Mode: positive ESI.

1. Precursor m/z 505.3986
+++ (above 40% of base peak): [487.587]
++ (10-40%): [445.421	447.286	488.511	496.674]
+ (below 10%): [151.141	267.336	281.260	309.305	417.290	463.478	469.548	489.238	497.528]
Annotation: Tentative composition C30H53N2O4+. A better scan would help confirm this. Much of the strong signal is not assigned to this ion. Elutes at 69.1 min.

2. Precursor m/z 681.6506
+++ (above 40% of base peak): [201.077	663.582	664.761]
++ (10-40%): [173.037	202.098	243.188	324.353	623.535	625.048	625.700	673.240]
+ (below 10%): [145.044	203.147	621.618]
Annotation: Tentative composition C42H85N2O4+. Another ion of the same compound would help confirm this. Elutes at 69.5 min.

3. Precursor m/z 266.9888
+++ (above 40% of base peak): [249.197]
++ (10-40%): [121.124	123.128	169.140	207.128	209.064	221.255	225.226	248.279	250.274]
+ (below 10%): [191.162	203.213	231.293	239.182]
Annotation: Reads as inorganic or metal-containing ion. A better scan would help confirm this. Estimated probability 0.78. Elutes at 70.4 min.

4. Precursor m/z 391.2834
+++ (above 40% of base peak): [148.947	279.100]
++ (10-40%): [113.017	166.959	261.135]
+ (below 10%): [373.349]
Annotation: Tentative composition C24H39O4+. A better scan would help confirm this. Much of the strong signal is not assigned to this ion. Elutes at 70.8 min.

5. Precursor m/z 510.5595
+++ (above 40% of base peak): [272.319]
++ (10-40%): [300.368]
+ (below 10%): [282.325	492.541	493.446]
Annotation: The ion is C34H72NO+. A better scan would help confirm this. Much of the strong signal is not assigned to this ion. Elutes at 71.5 min.

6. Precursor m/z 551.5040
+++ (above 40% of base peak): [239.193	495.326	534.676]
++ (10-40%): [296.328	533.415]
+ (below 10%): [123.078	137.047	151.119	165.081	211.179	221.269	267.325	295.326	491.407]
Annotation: The ion is C35H67O4+. A better scan would help confirm this. Elutes at 72.0 min.

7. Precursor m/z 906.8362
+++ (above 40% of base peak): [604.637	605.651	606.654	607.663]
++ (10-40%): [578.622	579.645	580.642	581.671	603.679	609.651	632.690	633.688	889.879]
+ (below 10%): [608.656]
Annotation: Tentative composition C57H110NO6+. What was isolated is the M+2 isotope of that ion. Estimated probability 0.53. Elutes at 72.2 min.

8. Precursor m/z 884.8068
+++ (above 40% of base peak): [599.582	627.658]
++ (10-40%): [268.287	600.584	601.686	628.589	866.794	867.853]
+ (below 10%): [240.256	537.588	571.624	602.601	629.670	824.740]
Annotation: Tentative composition C55H107NNaO5+. Another ion of the same compound would help confirm this. Elutes at 72.2 min.

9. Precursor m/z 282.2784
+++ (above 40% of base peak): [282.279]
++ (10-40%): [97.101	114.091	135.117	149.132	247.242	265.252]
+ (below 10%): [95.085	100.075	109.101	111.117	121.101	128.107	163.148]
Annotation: Tentatively the lipid FA 18:1 amide (C18H35NO, [M+H]+). Estimated probability 0.61. Elutes at 72.6 min.
Peak formulas, by exact mass: 95.085 = C7H11+; 97.101 = C7H13+; 100.075 = C5H10NO+; 109.101 = C8H13+; 111.117 = C8H15+; 114.091 = C6H12NO+; 121.101 = C9H13+; 128.107 = C7H14NO+; 135.117 = C10H15+; 149.132 = C11H17+; 247.242 = C18H31+ (loss of H2O + NH3); 265.252 = C18H33O+ (loss of NH3); 282.279 = precursor

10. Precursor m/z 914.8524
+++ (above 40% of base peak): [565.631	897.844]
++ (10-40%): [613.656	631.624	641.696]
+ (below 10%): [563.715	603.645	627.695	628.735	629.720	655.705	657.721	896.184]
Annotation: Tentative composition C59H112NO5+. A better scan would help confirm this. Elutes at 72.8 min.

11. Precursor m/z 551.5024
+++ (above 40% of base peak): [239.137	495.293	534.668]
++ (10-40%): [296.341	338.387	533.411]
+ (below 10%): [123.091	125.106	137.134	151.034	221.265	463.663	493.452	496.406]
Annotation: The ion is C35H67O4+. A better scan would help confirm this. Elutes at 73.1 min.

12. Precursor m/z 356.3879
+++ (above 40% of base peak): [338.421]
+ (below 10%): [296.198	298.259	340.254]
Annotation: Tentative composition C23H50NO+. A better scan would help confirm this. Elutes at 73.3 min.

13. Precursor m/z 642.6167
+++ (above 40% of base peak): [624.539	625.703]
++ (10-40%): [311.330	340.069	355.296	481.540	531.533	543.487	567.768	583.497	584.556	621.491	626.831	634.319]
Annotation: Tentative composition C43H80NO2+. A better scan would help confirm this. Elutes at 73.4 min.

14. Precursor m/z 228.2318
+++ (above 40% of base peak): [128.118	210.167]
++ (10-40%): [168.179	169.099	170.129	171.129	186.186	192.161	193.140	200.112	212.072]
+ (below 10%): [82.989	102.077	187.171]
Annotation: Tentative composition C14H30NO+. Much of the strong signal is not assigned to this ion. Elutes at 74.8 min.

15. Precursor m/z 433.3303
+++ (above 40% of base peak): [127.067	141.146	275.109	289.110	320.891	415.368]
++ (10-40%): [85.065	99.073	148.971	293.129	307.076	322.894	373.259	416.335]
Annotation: Tentative composition C27H45O4+. Much of the strong signal is not assigned to this ion. Elutes at 74.9 min.

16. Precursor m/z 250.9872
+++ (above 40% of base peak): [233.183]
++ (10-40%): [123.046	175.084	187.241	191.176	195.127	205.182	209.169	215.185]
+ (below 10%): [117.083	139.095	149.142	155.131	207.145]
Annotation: Reads as inorganic or metal-containing ion. A better scan would help confirm this. Estimated probability 0.78. Elutes at 74.9 min.

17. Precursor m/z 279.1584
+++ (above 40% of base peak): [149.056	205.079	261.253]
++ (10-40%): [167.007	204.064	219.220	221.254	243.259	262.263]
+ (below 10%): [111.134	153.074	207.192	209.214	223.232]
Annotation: The ion is C16H23O4+. A better scan would help confirm this. Much of the strong signal is not assigned to this ion. Elutes at 74.9 min.

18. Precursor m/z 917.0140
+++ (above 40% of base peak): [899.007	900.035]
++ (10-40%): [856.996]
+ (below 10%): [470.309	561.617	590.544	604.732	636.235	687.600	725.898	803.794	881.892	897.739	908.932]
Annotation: Precursor loses H2O to 899.007, C2H4O2 to 856.996. Elutes at 75.2 min.

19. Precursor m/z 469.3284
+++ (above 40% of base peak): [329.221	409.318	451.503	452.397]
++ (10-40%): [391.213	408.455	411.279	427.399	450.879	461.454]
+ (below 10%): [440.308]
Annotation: Tentative composition C28H46NaO4+. Another ion of the same compound would help confirm this. Elutes at 75.8 min.

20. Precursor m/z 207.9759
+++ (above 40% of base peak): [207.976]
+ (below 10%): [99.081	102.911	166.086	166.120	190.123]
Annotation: Not annotated. Elutes at 77.1 min.

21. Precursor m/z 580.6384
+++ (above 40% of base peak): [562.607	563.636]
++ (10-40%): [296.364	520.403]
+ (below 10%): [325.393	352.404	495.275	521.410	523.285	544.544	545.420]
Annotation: Tentative composition C39H82NO+. Estimated probability 0.71. Elutes at 77.2 min.

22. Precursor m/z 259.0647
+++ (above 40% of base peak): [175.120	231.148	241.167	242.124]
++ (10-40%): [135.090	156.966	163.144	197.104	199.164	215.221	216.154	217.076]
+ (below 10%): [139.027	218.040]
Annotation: No confident match or formula. Elutes at 78.3 min.

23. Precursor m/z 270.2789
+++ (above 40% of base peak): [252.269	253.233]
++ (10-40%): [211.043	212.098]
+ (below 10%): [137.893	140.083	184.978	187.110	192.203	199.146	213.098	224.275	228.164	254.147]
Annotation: Likely formula C17H35NO ([M+H]+, ion C17H36NO+). Elutes at 78.4 min.

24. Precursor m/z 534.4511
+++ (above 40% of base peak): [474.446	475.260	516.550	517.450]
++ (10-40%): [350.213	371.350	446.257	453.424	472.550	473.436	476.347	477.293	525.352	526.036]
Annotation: Tentative composition C33H60NO4+. Elutes at 80.5 min.

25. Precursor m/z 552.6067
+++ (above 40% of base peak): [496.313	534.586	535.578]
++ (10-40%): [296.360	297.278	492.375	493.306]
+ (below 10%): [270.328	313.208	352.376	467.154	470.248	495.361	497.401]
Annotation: Tentative composition C37H78NO+. A better scan would help confirm this. Elutes at 80.6 min.

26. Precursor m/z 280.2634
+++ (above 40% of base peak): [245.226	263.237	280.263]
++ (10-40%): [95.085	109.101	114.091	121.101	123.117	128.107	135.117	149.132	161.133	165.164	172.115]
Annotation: Likely the lipid FA 18:2 amide (C18H33NO, [M+H]+). Estimated probability 0.84. Elutes at 81.0 min.
Peak formulas, by exact mass: 95.085 = C7H11+; 109.101 = C8H13+; 114.091 = C6H12NO+; 121.101 = C9H13+; 123.117 = C9H15+; 128.107 = C7H14NO+; 135.117 = C10H15+; 149.132 = C11H17+; 165.164 = C12H21+; 245.226 = C18H29+ (loss of H2O + NH3); 263.237 = C18H31O+ (loss of NH3); 280.263 = precursor

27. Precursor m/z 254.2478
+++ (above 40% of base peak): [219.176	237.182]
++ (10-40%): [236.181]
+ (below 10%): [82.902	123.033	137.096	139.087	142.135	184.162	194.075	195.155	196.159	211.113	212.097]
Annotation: The ion is C16H32NO+. A better scan would help confirm this. Much of the strong signal is not assigned to this ion. Elutes at 81.4 min.

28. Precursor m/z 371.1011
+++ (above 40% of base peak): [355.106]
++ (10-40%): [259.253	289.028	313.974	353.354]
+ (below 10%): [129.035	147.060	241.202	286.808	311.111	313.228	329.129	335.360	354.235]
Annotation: Reads as siloxane background ion. A better scan would help confirm this. Estimated probability 0.93. Elutes at 82.3 min.

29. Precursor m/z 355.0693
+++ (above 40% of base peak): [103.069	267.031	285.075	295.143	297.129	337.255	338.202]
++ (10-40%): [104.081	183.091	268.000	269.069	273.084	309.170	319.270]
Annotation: Reads as siloxane background ion. A better scan would help confirm this. Estimated probability 0.93. Elutes at 82.4 min.

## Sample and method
Organism: Homo sapiens
MS platform: LTQ Orbitrap Velos
Method: lipidomics, positive mode
Treatment: MERS-CoV expressing RFP infection
Material: Calu-3 2B4 cells
Time: 18 hours
Study: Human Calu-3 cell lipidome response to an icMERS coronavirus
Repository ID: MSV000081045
